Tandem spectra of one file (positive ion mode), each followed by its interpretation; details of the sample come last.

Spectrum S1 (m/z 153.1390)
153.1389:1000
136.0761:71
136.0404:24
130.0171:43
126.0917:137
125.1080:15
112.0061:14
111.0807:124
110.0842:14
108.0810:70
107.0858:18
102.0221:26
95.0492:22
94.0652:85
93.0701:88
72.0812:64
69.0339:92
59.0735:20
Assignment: Ion formula C9H17N2+; adduct and structure open. Retention time: 2.0 min.

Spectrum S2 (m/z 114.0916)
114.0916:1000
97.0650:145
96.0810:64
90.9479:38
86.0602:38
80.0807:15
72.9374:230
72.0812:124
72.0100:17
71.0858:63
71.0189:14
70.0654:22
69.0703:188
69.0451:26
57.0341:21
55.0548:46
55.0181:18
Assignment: C6H12NO+; most likely C6H11NO as [M+H]+. No structure assigned. Retention time: 1.7 min.
Peak assignments: 55.0181 C3H3O+ (loss of C3H9N) | 55.0548 C4H7+ (loss of C2H5NO) | 57.0341 C3H5O+ (loss of C3H7N) | 69.0703 C5H9+ (loss of CH3NO) | 70.0654 C4H8N+ (loss of C2H4O) | 71.0858 C5H11+ (loss of HNCO) | 72.0812 C4H10N+ (loss of C2H2O) | 86.0602 C4H8NO+ (loss of C2H4) | 96.0810 C6H10N+ (loss of H2O) | 97.0650 C6H9O+ (loss of NH3) | 114.0916 C6H12NO+ (precursor)

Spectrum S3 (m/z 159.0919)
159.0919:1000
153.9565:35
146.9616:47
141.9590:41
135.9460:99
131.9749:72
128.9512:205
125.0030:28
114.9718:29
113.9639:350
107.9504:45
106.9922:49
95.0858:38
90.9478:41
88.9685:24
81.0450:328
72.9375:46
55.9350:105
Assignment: C10H11N2+; most likely C10H10N2 as [M+H]+. No structure assigned. Retention time: 1.6 min.

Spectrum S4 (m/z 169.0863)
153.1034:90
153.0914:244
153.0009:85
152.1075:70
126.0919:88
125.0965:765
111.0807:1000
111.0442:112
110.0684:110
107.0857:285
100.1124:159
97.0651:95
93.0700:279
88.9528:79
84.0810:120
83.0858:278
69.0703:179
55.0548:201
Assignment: Neutral losses: CO2 to 125.0965, C3H2O3 to 83.0858. By mass alone: 125.0965 C8H13O+, 111.0807 C7H11O+, 111.0442 C6H7O2+, 107.0857 C8H11+, 97.0651 C6H9O+, 93.0700 C7H9+, 83.0858 C6H11+, 69.0703 C5H9+, 55.0548 C4H7+. Retention time: 1.9 min.

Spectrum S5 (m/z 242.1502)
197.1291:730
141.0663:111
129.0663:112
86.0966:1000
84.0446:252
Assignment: [M+H]+ of C11H19N3O3; a weak lead is CC(C)CC1NC(=O)C(CCC(N)=O)NC1=O or something close to it. Retention time: 1.9 min.
Structure candidates for C11H19N3O3 [M+H]+, most likely first: 51% CC(C)CC1NC(=O)C(CCC(N)=O)NC1=O | 14% CC(C)CC(NC(=O)C1CCC(=O)N1)C(N)=O | 35% something else
Peak assignments: 84.0446 C4H6NO+ | 86.0966 C5H12N+ | 129.0663 C5H9N2O2+ | 141.0663 C6H9N2O2+ | 197.1291 C10H17N2O2+ (loss of CH3NO)

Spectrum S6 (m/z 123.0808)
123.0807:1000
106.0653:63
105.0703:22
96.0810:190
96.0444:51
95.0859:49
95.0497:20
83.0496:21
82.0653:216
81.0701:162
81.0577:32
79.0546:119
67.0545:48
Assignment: C8H11O+; most likely C8H10O as [M+H]+. No structure assigned. Retention time: 2.1 min.

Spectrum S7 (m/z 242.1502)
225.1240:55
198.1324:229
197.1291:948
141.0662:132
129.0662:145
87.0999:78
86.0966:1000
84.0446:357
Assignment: [M+H]+ of C11H19N3O3; a weak lead is CC(C)CC1NC(=O)C(CCC(N)=O)NC1=O or something close to it. Likely class: Carboxylic acids and derivatives. Retention time: 1.5 min.
Structure candidates for C11H19N3O3 [M+H]+, most likely first: 51% CC(C)CC1NC(=O)C(CCC(N)=O)NC1=O | 14% CC(C)CC(NC(=O)C1CCC(=O)N1)C(N)=O | 35% something else
Peak assignments: 84.0446 C4H6NO+ | 86.0966 C5H12N+ | 129.0662 C5H9N2O2+ | 141.0662 C6H9N2O2+ | 197.1291 C10H17N2O2+ (loss of CH3NO) | 225.1240 C11H17N2O3+ (loss of NH3)

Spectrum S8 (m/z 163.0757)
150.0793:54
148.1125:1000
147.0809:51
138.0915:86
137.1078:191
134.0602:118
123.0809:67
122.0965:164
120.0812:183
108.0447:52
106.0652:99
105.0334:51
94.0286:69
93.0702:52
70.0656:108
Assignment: By mass alone: 123.0809 C8H11O+, 108.0447 C6H6NO+, 106.0652 C7H8N+, 93.0702 C7H9+, 70.0656 C4H8N+. Retention time: 2.0 min.

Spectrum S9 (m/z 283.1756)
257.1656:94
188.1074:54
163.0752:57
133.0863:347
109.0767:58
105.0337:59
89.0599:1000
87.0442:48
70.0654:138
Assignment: By mass alone: 133.0863 C6H13O3+, 109.0767 C6H9N2+, 89.0599 C4H9O2+, 70.0654 C4H8N+. Often a marker: 133.0863 (polyethylene glycol unit), 89.0599 (polyethylene glycol unit); isomers are possible. Retention time: 1.9 min.

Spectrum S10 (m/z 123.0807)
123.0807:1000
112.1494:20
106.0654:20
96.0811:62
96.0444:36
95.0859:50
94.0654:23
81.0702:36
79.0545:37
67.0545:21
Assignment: C8H11O+; most likely C8H10O as [M+H]+. No structure assigned. Retention time: 1.7 min.

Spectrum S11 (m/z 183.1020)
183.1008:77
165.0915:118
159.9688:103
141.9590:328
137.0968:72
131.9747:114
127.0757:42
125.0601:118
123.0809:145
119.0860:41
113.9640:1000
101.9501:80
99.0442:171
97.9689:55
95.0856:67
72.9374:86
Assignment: C10H15O3+; most likely C10H14O3 as [M+H]+. No structure assigned. Some main peaks are unassigned, so the spectrum may be mixed. Retention time: 1.6 min.

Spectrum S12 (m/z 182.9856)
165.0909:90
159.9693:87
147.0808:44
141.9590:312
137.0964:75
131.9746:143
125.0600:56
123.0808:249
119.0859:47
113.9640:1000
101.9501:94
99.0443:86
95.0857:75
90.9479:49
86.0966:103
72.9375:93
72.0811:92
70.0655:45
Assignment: Reads as iron adduct ion (FeC5H7N2O2+). Retention time: 1.9 min.

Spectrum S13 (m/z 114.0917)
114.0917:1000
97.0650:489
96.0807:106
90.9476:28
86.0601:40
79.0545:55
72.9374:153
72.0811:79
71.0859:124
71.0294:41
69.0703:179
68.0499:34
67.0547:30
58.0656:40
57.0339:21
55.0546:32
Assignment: C6H12NO+; most likely C6H11NO as [M+H]+. No structure assigned. Retention time: 2.1 min.
Peak assignments: 55.0546 C4H7+ (loss of C2H5NO) | 57.0339 C3H5O+ (loss of C3H7N) | 58.0656 C3H8N+ (loss of C3H4O) | 67.0547 C5H7+ (loss of CH5NO) | 68.0499 C4H6N+ (loss of C2H6O) | 69.0703 C5H9+ (loss of CH3NO) | 71.0859 C5H11+ (loss of HNCO) | 72.0811 C4H10N+ (loss of C2H2O) | 79.0545 C6H7+ (loss of H2O + NH3) | 86.0601 C4H8NO+ (loss of C2H4) | 96.0807 C6H10N+ (loss of H2O) | 97.0650 C6H9O+ (loss of NH3) | 114.0917 C6H12NO+ (precursor)

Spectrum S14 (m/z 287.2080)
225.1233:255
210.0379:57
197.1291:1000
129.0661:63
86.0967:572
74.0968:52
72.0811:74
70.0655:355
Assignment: Formula candidates: C13H27N4O3+, score 0.71. Top candidate: [M+H]+ of C13H26N4O3. Under C13H27N4O3+: fragments: 197.1291 C10H17N2O2+, 129.0661 C5H9N2O2+, 86.0967 C5H12N+, 74.0968 C4H12N+, 72.0811 C4H10N+, 70.0655 C4H8N+. Retention time: 1.4 min.

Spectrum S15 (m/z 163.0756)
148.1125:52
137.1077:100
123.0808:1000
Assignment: Ion formula probably C10H11O2+. Retention time: 1.4 min.
Structure candidates for C10H10O2 [M+H]+, most likely first: 38% 5-methylidene-3-oxatetracyclo[4.3.1.01,8.04,10]decan-2-one, C=C1C2CC3CC34C(=O)OC1C24 | 4% Benzoylacetone, CC(=O)CC(=O)c1ccccc1 | 58% something else

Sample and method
Species: Homo sapiens
Acquired on: Q Exactive
Study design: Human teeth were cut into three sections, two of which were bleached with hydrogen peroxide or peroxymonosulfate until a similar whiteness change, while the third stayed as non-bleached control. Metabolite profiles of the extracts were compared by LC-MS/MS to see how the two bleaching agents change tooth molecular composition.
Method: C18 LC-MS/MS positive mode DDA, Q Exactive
Material: tooth crown (enamel and dentin)
Treatment: hydrogen peroxide bleaching
Study: phase 3 300 human teeth samples
Accession: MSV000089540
